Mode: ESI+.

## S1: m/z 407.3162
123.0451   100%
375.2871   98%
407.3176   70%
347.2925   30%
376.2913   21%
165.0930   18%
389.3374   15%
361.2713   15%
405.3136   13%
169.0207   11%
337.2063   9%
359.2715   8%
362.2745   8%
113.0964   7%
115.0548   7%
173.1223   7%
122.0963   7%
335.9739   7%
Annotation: Best ion formula, uncertain: C25H43O4+. Confidence 0.87. It comes off at 9.9 min.

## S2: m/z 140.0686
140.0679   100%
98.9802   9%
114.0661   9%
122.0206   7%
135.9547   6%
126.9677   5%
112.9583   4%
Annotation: Best ion formula, uncertain: C5H11NNaO2+. This ion alone may not settle the call. It comes off at 10.2 min.

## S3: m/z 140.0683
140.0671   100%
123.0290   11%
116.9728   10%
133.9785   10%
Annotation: Best ion formula, uncertain: C5H11NNaO2+. This ion alone may not settle the call. It comes off at 11.0 min.

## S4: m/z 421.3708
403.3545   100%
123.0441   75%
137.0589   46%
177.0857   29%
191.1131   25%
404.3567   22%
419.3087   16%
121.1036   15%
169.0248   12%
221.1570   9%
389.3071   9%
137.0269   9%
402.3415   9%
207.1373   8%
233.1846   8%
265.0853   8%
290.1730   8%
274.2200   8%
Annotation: Best ion formula, uncertain: C27H49O3+. A better scan would help confirm this. Confidence 0.80. It comes off at 10.2 min.

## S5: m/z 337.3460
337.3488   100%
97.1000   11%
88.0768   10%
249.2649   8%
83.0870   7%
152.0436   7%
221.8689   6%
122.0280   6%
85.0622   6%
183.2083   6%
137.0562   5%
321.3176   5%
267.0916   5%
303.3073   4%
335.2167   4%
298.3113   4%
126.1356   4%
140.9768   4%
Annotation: Best ion formula, uncertain: C23H45O+. A better scan would help confirm this. It comes off at 11.8 min.

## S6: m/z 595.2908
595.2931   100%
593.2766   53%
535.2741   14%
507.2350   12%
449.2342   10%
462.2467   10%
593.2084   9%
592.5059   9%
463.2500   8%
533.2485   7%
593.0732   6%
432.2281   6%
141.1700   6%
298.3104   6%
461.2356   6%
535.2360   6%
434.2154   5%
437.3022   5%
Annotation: Mass differences fit C5H8O4 to 463.2500, C6H10O4 to 449.2342. It comes off at 10.0 min.

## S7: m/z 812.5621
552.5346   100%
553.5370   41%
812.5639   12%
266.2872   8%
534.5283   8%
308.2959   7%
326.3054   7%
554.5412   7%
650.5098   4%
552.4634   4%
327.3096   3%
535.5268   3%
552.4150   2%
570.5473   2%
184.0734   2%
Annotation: C41H83NO12P+; most likely C41H82NO12P as [M+H]+. No structure assigned. Confidence 0.82. It comes off at 9.9 min.

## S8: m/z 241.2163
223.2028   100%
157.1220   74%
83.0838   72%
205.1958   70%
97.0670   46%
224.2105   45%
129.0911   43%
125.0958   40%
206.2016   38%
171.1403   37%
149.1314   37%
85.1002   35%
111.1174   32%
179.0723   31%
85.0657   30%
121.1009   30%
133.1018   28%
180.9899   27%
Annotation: Mass differences fit 2 H2O to 205.1958. Ion formula C15H29O2+; adduct and structure open. Some main peaks are unassigned, so the spectrum may be mixed. It comes off at 9.0 min.

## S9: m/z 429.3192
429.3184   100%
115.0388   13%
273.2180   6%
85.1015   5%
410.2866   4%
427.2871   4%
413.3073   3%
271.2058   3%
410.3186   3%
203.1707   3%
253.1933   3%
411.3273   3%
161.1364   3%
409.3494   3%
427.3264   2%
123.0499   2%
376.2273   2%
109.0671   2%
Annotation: Fragments with one fitting formula: 115.0388 C5H7O3+, 85.1015 C6H13+. It comes off at 8.0 min.

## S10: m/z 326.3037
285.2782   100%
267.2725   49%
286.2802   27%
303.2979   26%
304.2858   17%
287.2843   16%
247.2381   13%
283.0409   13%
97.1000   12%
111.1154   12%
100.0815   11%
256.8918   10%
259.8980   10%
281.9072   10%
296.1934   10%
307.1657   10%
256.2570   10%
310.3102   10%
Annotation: Best ion formula, uncertain: C20H40NO2+. It comes off at 11.0 min.

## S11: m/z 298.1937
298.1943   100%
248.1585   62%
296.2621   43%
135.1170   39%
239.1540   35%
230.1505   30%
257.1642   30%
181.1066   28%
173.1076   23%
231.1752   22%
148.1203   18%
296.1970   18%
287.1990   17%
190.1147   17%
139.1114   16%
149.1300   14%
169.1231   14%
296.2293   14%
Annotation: Fragments with one fitting formula: 135.1170 C10H15+. It comes off at 8.6 min.

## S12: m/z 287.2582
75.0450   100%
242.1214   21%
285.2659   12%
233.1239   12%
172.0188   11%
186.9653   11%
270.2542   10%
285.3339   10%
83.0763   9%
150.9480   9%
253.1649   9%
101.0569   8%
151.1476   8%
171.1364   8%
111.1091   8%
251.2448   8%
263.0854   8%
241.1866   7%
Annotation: Fragments with one fitting formula: 75.0450 C3H7O2+. Formula candidates: C17H35O3+ (27% of fragment height). It comes off at 8.8 min.

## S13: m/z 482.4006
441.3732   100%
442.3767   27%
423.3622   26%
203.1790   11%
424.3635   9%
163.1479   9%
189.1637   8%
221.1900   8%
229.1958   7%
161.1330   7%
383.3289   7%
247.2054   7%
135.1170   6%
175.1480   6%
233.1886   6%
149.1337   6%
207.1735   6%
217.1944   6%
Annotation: Best ion formula, uncertain: C32H52NO2+. This ion alone may not settle the call. Confidence 0.80. It comes off at 8.3 min.

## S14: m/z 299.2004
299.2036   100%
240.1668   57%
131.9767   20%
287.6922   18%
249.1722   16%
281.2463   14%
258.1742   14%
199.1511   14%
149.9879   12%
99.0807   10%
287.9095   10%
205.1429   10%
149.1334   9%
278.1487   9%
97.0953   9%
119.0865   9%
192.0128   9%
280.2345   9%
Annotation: Fragments with one fitting formula: 149.1334 C11H17+, 119.0865 C9H11+. It comes off at 8.3 min.

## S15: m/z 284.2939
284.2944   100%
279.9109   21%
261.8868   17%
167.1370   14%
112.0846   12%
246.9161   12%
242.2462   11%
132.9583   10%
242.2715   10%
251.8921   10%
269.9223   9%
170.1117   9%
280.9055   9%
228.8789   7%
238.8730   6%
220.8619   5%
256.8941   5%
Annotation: Mass differences fit C3H6 to 242.2462. Best ion formula, uncertain: C18H38NO+. A better scan would help confirm this. It comes off at 11.7 min.

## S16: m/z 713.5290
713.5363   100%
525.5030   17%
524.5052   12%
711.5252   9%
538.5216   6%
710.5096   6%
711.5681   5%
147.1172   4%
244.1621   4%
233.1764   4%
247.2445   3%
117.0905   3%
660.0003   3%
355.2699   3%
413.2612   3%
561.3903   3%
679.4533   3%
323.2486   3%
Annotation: Best ion formula, uncertain: C42H74NaO7+. This ion alone may not settle the call. It comes off at 11.2 min.

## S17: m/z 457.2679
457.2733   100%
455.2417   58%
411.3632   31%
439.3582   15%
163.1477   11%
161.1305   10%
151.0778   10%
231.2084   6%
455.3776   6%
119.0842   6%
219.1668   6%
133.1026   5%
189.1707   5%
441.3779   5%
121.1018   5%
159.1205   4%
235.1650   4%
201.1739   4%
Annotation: Fragments with one fitting formula: 133.1026 C10H13+, 121.1018 C9H13+. It comes off at 9.1 min.

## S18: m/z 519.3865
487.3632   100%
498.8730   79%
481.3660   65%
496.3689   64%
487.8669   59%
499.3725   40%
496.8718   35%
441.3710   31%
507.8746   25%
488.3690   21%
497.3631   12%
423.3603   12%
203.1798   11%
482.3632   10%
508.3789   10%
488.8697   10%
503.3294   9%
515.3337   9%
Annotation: Mass differences fit CH4O to 487.3632. It comes off at 8.3 min.

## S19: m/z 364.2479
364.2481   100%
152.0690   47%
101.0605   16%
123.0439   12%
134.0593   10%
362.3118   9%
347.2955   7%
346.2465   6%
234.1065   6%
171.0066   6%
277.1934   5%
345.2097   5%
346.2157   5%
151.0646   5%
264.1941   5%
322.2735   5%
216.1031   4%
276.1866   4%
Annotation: Best ion formula, uncertain: C21H34NO4+. It comes off at 8.4 min.

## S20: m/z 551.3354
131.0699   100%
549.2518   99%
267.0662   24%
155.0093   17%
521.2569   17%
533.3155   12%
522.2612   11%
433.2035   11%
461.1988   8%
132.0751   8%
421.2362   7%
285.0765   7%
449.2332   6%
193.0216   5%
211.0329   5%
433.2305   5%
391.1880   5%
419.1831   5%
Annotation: Best ion formula, uncertain: C27H52O9P+. It comes off at 9.1 min.

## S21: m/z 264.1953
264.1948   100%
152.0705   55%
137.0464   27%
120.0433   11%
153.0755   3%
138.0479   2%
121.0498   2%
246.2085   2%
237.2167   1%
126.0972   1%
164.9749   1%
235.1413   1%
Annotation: Best ion formula, uncertain: C16H26NO2+. Possibly formed in the source. Confidence 0.64. It comes off at 8.4 min.

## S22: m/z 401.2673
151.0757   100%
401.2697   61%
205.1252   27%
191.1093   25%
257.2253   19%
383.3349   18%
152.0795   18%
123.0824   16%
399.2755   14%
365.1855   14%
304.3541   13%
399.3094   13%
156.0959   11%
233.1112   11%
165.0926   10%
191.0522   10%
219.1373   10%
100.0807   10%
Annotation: Ion formula C23H38NaO4+; adduct and structure open. This ion alone may not settle the call. It comes off at 8.1 min.

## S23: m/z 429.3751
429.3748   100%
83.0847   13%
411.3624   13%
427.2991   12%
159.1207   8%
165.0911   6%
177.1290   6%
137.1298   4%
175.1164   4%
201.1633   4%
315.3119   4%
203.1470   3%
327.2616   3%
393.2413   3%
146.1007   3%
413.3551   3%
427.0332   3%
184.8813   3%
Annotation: Best ion formula, uncertain: C29H49O2+. A better scan would help confirm this. It comes off at 11.5 min.

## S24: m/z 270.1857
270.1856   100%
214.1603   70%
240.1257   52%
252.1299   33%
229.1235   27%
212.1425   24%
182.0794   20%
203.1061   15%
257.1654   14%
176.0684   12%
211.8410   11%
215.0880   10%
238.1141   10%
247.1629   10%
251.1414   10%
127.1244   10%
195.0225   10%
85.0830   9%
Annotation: Best ion formula, uncertain: C18H24NO+. It comes off at 8.0 min.

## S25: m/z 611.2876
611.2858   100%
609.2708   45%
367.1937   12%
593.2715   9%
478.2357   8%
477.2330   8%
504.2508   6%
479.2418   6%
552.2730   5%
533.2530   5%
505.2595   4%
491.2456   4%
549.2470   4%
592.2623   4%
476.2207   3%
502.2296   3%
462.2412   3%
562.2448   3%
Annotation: C35H39N4O6+; most likely C35H38N4O6 as [M+H]+. No structure assigned. Likely class: Tetrapyrroles and derivatives. Confidence 0.71. It comes off at 9.4 min.
Chance of each structure for C35H38N4O6 [M+H]+: C=Cc1c2[nH]c(c1C)C=c1[nH]c(c(CCC(=O)O)c1C)=Cc1[nH]c(c(C)c1CCC(=O)O)C=c1[nH]c(c(C)c1CCC(=O)O)=C2 (0.06); C=Cc1c2[nH]c(c1C)C=C1C(C)C(CCC(=O)O)C(=C3c4[nH]c(c(C)c4C(=O)C3C(=O)OC)C=c3[nH]c(c(C)c3CC)=C2)N1O (0.04); C=Cc1c2[nH]c(c1C)C=C1NC(=C3c4[nH]c(c(C)c4C(=O)C3C(=O)OC)C=c3[nH]c(c(C)c3CC)=C2)C(CC(O)C(=O)O)C1C (0.03); other (0.87)

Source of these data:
Sample origin: Mus musculus
Acquired on: maXis
This injection: treatment: Streptococcus with PIC; material: cecum
Title: CalTech murine model autism study
MassIVE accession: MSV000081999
